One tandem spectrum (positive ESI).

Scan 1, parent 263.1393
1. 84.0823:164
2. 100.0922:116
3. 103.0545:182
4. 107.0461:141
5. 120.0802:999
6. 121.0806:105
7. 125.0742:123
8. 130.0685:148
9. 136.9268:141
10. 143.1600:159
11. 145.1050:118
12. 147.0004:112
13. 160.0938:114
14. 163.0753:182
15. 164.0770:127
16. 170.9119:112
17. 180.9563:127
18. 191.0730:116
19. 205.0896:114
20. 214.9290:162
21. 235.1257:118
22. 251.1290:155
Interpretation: Likely formula C14H18N2O3 ([M+H]+, ion C14H19N2O3+). Some main peaks are unassigned, so the spectrum may be mixed. Retention time: 3.0 min.

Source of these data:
Source: Pseudomonas aeruginosa
Acquired on: maXis
Run details: strain: PACF08; treatment: no bicarbonate (control)
Dataset: Bicarbonate and Pseudomonas 3D
Tags: 3D Microbial culture
Accession: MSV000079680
